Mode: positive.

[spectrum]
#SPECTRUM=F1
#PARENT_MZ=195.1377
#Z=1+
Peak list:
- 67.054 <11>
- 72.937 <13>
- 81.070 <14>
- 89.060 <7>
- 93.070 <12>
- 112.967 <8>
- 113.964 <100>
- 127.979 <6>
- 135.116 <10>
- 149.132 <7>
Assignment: The ion is C12H19O2+. Some main peaks are unassigned, so the spectrum may be mixed. RT 10.5 min.

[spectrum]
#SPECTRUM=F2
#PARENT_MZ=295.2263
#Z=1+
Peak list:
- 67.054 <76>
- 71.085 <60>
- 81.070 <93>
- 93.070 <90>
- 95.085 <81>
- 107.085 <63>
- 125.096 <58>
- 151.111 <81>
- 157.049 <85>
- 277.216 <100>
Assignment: Likely formula C18H30O3 ([M+H]+, ion C18H31O3+). Confidence 0.95. RT 10.1 min.
Peaks: 67.054 C5H7+ | 71.085 C5H11+ | 81.070 C6H9+ | 93.070 C7H9+ | 95.085 C7H11+ | 107.085 C8H11+ loss of C10H20O3 | 125.096 C8H13O+ loss of C10H18O2 | 151.111 C10H15O+ loss of C8H16O2 | 277.216 C18H29O2+ loss of H2O

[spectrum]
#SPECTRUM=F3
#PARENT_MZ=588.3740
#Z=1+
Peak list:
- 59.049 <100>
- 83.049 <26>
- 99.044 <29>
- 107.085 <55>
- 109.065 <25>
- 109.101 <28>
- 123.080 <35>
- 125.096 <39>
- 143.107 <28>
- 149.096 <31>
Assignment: Likely formula C30H50O10 ([M+NH4]+, ion C30H54NO10+). A better scan would help confirm this. Confidence 0.78. RT 10.4 min.
Peaks: 59.049 C3H7O+ | 83.049 C5H7O+ | 99.044 C5H7O2+ | 107.085 C8H11+ | 109.065 C7H9O+ | 109.101 C8H13+ | 123.080 C8H11O+ | 125.096 C8H13O+ | 143.107 C8H15O2+ | 149.096 C10H13O+

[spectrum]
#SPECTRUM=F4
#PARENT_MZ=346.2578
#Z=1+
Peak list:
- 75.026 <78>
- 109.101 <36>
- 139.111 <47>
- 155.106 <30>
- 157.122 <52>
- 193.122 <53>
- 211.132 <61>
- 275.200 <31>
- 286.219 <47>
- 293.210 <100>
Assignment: Best ion formula, uncertain: C18H36NO5+. Confidence 0.84. RT 10.1 min.
Peaks: 109.101 C8H13+ | 139.111 C9H15O+ | 155.106 C9H15O2+ loss of C9H21NO3 | 157.122 C9H17O2+ loss of C9H19NO3 | 275.200 C18H27O2+ loss of H9NO3 | 293.210 C18H29O3+ loss of 2 H2O + NH3

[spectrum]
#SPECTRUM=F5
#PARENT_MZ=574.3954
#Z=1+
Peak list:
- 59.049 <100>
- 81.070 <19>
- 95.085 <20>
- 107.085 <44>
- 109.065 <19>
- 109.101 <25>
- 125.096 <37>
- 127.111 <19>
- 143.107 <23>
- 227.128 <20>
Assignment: Formula candidates: C30H56NO9+ 0.51. Assuming C30H56NO9+: assigned ions: 227.128 C12H19O4+, 143.107 C8H15O2+, 127.111 C8H15O+, 125.096 C8H13O+, 109.101 C8H13+, 109.065 C7H9O+, 107.085 C8H11+, 95.085 C7H11+, 81.070 C6H9+, 59.049 C3H7O+. RT 10.4 min.

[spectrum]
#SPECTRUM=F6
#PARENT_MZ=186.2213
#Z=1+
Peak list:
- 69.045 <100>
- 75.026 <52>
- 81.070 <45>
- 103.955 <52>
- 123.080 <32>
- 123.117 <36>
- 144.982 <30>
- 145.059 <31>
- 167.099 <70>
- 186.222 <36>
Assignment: Best ion formula, uncertain: C12H28N+. The call may need more than this one scan. Some main peaks are unassigned, so the spectrum may be mixed. RT 10.4 min.

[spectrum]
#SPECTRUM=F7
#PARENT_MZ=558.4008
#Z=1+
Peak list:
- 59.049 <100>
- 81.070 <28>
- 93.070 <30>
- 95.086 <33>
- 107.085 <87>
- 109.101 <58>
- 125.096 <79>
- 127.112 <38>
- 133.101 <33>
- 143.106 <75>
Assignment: Small ions: 133.101 C10H13+, 127.112 C8H15O+, 125.096 C8H13O+, 109.101 C8H13+, 107.085 C8H11+, 95.086 C7H11+, 93.070 C7H9+, 81.070 C6H9+, 59.049 C3H7O+. Formula candidates: C30H56NO8+ 0.45. RT 10.5 min.

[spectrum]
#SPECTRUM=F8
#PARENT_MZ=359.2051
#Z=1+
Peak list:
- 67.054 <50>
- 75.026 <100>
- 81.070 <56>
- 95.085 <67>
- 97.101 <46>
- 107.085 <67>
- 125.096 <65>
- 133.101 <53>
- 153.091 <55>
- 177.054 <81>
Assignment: Best ion formula, uncertain: C18H31O7+. Another ion of the same compound would help confirm this. Confidence 0.63. RT 10.4 min.
Peaks: 67.054 C5H7+ | 81.070 C6H9+ | 95.085 C7H11+ | 97.101 C7H13+ | 107.085 C8H11+ | 125.096 C8H13O+ | 133.101 C10H13+ | 153.091 C9H13O2+ | 177.054 C10H9O3+ loss of C8H22O4

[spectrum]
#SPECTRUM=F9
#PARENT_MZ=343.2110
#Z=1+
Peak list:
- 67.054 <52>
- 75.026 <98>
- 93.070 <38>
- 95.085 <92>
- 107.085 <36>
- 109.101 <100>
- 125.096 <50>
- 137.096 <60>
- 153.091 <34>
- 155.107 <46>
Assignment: Likely formula C18H30O6 ([M+H]+, ion C18H31O6+). Confidence 0.83. RT 10.6 min.
Peaks: 67.054 C5H7+ | 93.070 C7H9+ | 95.085 C7H11+ | 107.085 C8H11+ | 109.101 C8H13+ | 125.096 C8H13O+ | 137.096 C9H13O+ | 153.091 C9H13O2+ loss of C9H18O4 | 155.107 C9H15O2+ loss of C9H16O4

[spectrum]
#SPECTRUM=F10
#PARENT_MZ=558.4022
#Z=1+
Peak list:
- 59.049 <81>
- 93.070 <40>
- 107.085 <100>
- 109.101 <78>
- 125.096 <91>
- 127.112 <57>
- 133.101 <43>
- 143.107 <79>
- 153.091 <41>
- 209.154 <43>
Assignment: Small ions: 143.107 C8H15O2+, 133.101 C10H13+, 127.112 C8H15O+, 125.096 C8H13O+, 109.101 C8H13+, 107.085 C8H11+, 93.070 C7H9+, 59.049 C3H7O+. RT 10.3 min.

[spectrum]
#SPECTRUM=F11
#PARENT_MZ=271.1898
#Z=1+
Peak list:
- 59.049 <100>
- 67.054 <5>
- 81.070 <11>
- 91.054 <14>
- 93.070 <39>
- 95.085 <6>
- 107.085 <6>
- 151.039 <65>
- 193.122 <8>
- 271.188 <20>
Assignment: Likely formula C15H26O4 ([M+H]+, ion C15H27O4+). Confidence 0.87. RT 10.1 min.
Peaks: 59.049 C3H7O+ | 67.054 C5H7+ | 81.070 C6H9+ loss of C9H18O4 | 91.054 C7H7+ loss of C8H20O4 | 93.070 C7H9+ loss of C8H18O4 | 95.085 C7H11+ loss of C8H16O4 | 107.085 C8H11+ loss of C7H16O4 | 193.122 C12H17O2+ loss of C3H10O2 | 271.188 C15H27O4+ (precursor)

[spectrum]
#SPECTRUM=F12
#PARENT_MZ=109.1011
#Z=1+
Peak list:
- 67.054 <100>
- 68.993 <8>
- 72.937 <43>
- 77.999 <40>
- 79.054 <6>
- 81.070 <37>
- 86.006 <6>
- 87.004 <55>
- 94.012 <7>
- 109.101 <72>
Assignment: The ion is C8H13+. Possibly formed in the source. RT 10.4 min.

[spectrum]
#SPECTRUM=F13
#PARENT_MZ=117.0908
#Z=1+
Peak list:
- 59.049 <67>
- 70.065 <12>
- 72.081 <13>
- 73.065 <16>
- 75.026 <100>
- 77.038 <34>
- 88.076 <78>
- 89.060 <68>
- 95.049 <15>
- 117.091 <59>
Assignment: Possibly a dimer of the ion at 59.049. Neutral losses: C2H4 to 89.060. Small ions: 89.060 C4H9O2+, 88.076 C4H10NO+, 73.065 C4H9O+, 72.081 C4H10N+, 70.065 C4H8N+, 59.049 C3H7O+. RT 10.0 min.

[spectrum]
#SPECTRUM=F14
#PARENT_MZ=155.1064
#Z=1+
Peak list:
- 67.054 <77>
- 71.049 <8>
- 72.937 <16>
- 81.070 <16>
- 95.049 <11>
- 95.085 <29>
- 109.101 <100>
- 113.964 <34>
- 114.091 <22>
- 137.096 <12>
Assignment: Likely formula C9H14O2 ([M+H]+, ion C9H15O2+). Confidence 0.89. RT 10.3 min.
Peaks: 67.054 C5H7+ loss of C4H8O2 | 71.049 C4H7O+ loss of C5H8O | 81.070 C6H9+ loss of C3H6O2 | 95.049 C6H7O+ loss of C3H8O | 95.085 C7H11+ loss of C2H4O2 | 109.101 C8H13+ loss of CH2O2 | 137.096 C9H13O+ loss of H2O

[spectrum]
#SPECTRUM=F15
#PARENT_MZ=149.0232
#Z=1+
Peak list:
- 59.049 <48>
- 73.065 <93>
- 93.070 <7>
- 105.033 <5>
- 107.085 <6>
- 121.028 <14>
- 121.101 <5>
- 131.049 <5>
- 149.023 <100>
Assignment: The ion is C8H5O3+. Possibly formed in the source. RT 10.4 min.

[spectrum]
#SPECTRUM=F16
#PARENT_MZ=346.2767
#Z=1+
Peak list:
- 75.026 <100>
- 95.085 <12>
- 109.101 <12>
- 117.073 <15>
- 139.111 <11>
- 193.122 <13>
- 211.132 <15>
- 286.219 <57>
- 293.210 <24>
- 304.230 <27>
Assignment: Neutral losses: C3H6 to 304.230. Small ions: 139.111 C9H15O+, 109.101 C8H13+, 95.085 C7H11+. Formula candidates: C19H40NO2S+ 0.18. RT 10.2 min.

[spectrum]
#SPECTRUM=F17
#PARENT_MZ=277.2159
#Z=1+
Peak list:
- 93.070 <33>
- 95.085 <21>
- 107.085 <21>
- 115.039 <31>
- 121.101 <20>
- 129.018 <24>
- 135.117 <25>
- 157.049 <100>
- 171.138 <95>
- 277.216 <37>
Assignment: The ion is C18H29O2+. Confidence 0.98. RT 10.3 min.
Peaks: 93.070 C7H9+ loss of C11H20O2 | 95.085 C7H11+ loss of C11H18O2 | 107.085 C8H11+ loss of C10H18O2 | 121.101 C9H13+ loss of C9H16O2 | 135.117 C10H15+ loss of C8H14O2 | 171.138 C10H19O2+ loss of C8H10 | 277.216 C18H29O2+ (precursor)

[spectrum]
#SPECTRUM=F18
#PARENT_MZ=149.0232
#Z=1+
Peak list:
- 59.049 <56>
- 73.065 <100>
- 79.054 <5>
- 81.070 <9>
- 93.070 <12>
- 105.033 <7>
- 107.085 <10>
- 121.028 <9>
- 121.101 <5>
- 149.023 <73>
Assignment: The ion is C8H5O3+. Possibly formed in the source. Some main peaks are unassigned, so the spectrum may be mixed. RT 10.2 min.

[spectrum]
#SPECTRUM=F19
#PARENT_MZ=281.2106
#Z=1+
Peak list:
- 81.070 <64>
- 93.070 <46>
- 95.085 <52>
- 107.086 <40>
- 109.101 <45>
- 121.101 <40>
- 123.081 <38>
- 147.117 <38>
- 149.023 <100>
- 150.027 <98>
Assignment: The ion is C17H29O3+. Confidence 1.00. RT 10.2 min.
Peaks: 81.070 C6H9+ | 93.070 C7H9+ loss of C10H20O3 | 95.085 C7H11+ loss of C10H18O3 | 107.086 C8H11+ loss of C9H18O3 | 109.101 C8H13+ loss of C9H16O3 | 121.101 C9H13+ loss of C8H16O3 | 123.081 C8H11O+ loss of C9H18O2 | 147.117 C11H15+ loss of C6H14O3

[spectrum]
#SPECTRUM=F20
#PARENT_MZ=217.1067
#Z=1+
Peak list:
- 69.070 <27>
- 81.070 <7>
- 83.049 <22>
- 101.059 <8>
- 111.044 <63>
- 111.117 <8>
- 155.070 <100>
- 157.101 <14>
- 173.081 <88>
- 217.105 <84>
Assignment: Tentatively Lactone G (AA-DEG), O=C1CCCCC(=O)OCCOCCO1 or a related isomer (C10H16O5, [M+H]+). Confidence 0.66. RT 10.3 min.
Candidates, with the chance of each: Lactone G (AA-DEG), O=C1CCCCC(=O)OCCOCCO1 as [M+H]+ 0.33 | bis(2-hydroxyethyl) hexanedioate, O=C(CCCCC(=O)OCCO)OCCO as [M+H-H2O]+ 0.07 | 6-[2-(2-hydroxyethoxy)ethoxy]-6-oxohexanoic acid, O=C(O)CCCCC(=O)OCCOCCO as [M+H-H2O]+ 0.06 | something else 0.54
Peaks: 69.070 C5H9+ loss of C5H8O5 | 81.070 C6H9+ loss of C4H8O5 | 83.049 C5H7O+ loss of C5H10O4 | 101.059 C5H9O2+ loss of C5H8O3 | 111.044 C6H7O2+ loss of C4H10O3 | 111.117 C8H15+ loss of C2H2O5 | 155.070 C8H11O3+ loss of C2H6O2 | 173.081 C8H13O4+ loss of C2H4O | 217.105 C10H17O5+ (precursor)

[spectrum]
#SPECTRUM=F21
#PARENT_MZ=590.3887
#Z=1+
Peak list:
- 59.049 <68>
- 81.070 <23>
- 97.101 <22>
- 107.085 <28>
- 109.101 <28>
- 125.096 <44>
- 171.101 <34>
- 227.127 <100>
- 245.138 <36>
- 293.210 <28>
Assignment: Formula candidates: C30H56NO10+ 0.76. Assuming C30H56NO10+: fragments: 293.210 C18H29O3+, 245.138 C12H21O5+, 227.127 C12H19O4+, 171.101 C9H15O3+, 125.096 C8H13O+, 109.101 C8H13+, 107.085 C8H11+, 97.101 C7H13+, 81.070 C6H9+, 59.049 C3H7O+. RT 10.4 min.

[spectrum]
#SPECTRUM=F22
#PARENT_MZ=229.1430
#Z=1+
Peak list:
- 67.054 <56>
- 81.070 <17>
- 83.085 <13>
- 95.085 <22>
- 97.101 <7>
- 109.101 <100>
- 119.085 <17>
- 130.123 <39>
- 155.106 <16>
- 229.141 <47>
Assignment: Likely formula C12H20O4 ([M+H]+, ion C12H21O4+). Confidence 0.88. RT 10.4 min.
Peaks: 67.054 C5H7+ loss of C7H14O4 | 81.070 C6H9+ loss of C6H12O4 | 83.085 C6H11+ loss of C6H10O4 | 95.085 C7H11+ loss of C5H10O4 | 97.101 C7H13+ loss of C5H8O4 | 109.101 C8H13+ loss of C4H8O4 | 119.085 C9H11+ loss of C3H10O4 | 155.106 C9H15O2+ loss of C3H6O2 | 229.141 C12H21O4+ (precursor)

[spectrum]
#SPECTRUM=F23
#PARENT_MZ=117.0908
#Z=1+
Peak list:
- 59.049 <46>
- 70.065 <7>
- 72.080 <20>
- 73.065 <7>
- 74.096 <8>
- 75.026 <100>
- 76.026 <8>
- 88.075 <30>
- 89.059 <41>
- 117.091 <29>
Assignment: Best ion formula, uncertain: C6H13O2+. RT 10.6 min.

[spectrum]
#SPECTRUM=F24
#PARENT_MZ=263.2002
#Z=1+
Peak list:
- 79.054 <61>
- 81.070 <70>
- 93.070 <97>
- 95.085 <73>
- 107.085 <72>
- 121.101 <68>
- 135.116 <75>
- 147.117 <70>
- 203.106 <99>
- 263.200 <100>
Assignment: The ion is C17H27O2+. Confidence 1.00. RT 10.5 min.
Peaks: 79.054 C6H7+ loss of C11H20O2 | 81.070 C6H9+ loss of C11H18O2 | 93.070 C7H9+ loss of C10H18O2 | 95.085 C7H11+ loss of C10H16O2 | 107.085 C8H11+ loss of C9H16O2 | 121.101 C9H13+ loss of C8H14O2 | 135.116 C10H15+ loss of C7H12O2 | 147.117 C11H15+ loss of C6H12O2 | 263.200 C17H27O2+ (precursor)

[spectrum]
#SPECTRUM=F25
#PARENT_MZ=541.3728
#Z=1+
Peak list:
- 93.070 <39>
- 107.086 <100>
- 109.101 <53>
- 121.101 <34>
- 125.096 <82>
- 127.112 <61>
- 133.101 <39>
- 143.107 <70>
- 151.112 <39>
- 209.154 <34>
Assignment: Best ion formula, uncertain: C30H53O8+. Confidence 0.56. RT 10.2 min.
Peaks: 93.070 C7H9+ | 107.086 C8H11+ | 109.101 C8H13+ | 121.101 C9H13+ | 125.096 C8H13O+ | 127.112 C8H15O+ | 133.101 C10H13+ | 143.107 C8H15O2+ | 151.112 C10H15O+ | 209.154 C13H21O2+

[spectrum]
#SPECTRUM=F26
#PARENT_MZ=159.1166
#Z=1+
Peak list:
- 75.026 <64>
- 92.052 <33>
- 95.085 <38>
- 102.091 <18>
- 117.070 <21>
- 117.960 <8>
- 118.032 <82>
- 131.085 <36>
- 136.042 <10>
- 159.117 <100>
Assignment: Best ion formula, uncertain: C12H15+. The call may need more than this one scan. RT 10.3 min.

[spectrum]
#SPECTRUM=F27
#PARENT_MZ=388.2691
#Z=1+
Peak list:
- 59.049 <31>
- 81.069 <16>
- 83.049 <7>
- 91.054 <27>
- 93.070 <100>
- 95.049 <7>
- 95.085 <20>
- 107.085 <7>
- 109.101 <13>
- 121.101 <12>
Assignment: Likely formula C20H34O6 ([M+NH4]+, ion C20H38NO6+). Confidence 0.70. RT 10.5 min.
Candidates for C20H34O6 [M+NH4]+, with the chance of each: 19-hydroxyprostaglandin H1, CC(O)CCCC(O)C=CC1C2CC(OO2)C1CCCCCCC(=O)O 0.14 | prostaglandin G1, CCCCCC(C=CC1C2CC(OO2)C1CCCCCCC(=O)O)OO 0.04 | something else 0.82
Peaks: 59.049 C3H7O+ | 81.069 C6H9+ | 83.049 C5H7O+ | 91.054 C7H7+ | 93.070 C7H9+ | 95.049 C6H7O+ | 95.085 C7H11+ | 107.085 C8H11+ | 109.101 C8H13+ | 121.101 C9H13+

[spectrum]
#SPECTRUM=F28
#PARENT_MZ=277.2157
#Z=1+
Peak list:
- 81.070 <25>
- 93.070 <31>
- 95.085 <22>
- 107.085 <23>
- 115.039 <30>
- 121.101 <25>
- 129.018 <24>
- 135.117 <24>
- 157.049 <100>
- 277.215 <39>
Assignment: The ion is C18H29O2+. Confidence 0.98. RT 10.1 min.
Peaks: 81.070 C6H9+ loss of C12H20O2 | 93.070 C7H9+ loss of C11H20O2 | 95.085 C7H11+ loss of C11H18O2 | 107.085 C8H11+ loss of C10H18O2 | 121.101 C9H13+ loss of C9H16O2 | 135.117 C10H15+ loss of C8H14O2 | 277.215 C18H29O2+ (precursor)

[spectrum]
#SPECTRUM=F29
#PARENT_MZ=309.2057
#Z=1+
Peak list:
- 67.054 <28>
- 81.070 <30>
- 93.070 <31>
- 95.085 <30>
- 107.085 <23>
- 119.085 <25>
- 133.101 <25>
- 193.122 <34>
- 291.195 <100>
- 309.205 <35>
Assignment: Tentatively the lipid FA 18:4;O2 (C18H28O4, [M+H]+). Confidence 0.57. RT 10.5 min.
Peaks: 67.054 C5H7+ | 81.070 C6H9+ | 93.070 C7H9+ | 95.085 C7H11+ | 107.085 C8H11+ | 119.085 C9H11+ loss of C9H18O4 | 133.101 C10H13+ loss of C8H16O4 | 193.122 C12H17O2+ loss of C6H12O2 | 291.195 C18H27O3+ loss of H2O | 309.205 C18H29O4+ (precursor)

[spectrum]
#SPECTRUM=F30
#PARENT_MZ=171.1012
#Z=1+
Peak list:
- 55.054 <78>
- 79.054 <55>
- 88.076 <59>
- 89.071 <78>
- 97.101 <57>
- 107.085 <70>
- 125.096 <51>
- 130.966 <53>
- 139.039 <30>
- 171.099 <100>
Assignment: Neutral losses: CH2O2 to 125.096, CH2O2 + H2O to 107.085, C2H2O3 to 97.101. Small ions: 125.096 C8H13O+, 107.085 C8H11+, 97.101 C7H13+, 79.054 C6H7+, 55.054 C4H7+. RT 10.4 min.

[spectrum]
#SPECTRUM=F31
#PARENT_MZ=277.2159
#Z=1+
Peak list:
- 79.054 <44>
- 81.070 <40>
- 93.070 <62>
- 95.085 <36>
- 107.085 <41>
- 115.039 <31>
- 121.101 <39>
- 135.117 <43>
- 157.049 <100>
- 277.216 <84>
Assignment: The ion is C18H29O2+. Confidence 1.00. RT 10.5 min.
Peaks: 79.054 C6H7+ loss of C12H22O2 | 81.070 C6H9+ loss of C12H20O2 | 93.070 C7H9+ loss of C11H20O2 | 95.085 C7H11+ loss of C11H18O2 | 107.085 C8H11+ loss of C10H18O2 | 121.101 C9H13+ loss of C9H16O2 | 135.117 C10H15+ loss of C8H14O2 | 277.216 C18H29O2+ (precursor)

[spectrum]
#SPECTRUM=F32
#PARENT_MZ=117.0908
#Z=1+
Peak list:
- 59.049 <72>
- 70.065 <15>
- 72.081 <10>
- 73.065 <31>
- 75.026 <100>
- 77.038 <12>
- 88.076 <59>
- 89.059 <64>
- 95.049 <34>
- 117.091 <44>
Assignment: Possibly a dimer of the ion at 59.049. Neutral losses: C2H4 to 89.059. Small ions: 89.059 C4H9O2+, 88.076 C4H10NO+, 73.065 C4H9O+, 72.081 C4H10N+, 70.065 C4H8N+, 59.049 C3H7O+. RT 10.2 min.

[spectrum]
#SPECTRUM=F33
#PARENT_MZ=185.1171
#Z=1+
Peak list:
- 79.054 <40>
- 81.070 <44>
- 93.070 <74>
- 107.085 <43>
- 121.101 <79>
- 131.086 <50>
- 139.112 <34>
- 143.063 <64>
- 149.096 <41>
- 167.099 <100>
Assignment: Likely formula C10H16O3 ([M+H]+, ion C10H17O3+). Confidence 0.72. RT 10.1 min.
Peaks: 79.054 C6H7+ loss of C4H10O3 | 81.070 C6H9+ loss of C4H8O3 | 93.070 C7H9+ loss of C3H8O3 | 107.085 C8H11+ loss of C2H6O3 | 121.101 C9H13+ loss of CH2O2 + H2O | 131.086 C10H11+ loss of 3 H2O | 139.112 C9H15O+ loss of CH2O2 | 149.096 C10H13O+ loss of 2 H2O

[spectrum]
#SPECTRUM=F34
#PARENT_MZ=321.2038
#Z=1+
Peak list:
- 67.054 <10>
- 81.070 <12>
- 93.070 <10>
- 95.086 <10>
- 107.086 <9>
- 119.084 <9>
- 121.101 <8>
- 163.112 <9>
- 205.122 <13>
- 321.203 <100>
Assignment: Likely formula C17H30O4 ([M+Na]+, ion C17H30NaO4+). Another ion of the same compound would help confirm this. Confidence 0.91. RT 10.5 min.
Peaks: 67.054 C5H7+ | 81.070 C6H9+ | 93.070 C7H9+ | 95.086 C7H11+ | 107.086 C8H11+ | 119.084 C9H11+ | 121.101 C9H13+ | 163.112 C11H15O+ loss of C6H15NaO3 | 321.203 C17H30NaO4+ (precursor)

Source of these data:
Listed for the study as a whole: Bacteria, Fungi
Mass spectrometer: Q Exactive Plus
Run details: extract: 50% methanol soak; material: wood shavings extract; method: reverse phase LC-MS/MS, Q Exactive Plus
Project: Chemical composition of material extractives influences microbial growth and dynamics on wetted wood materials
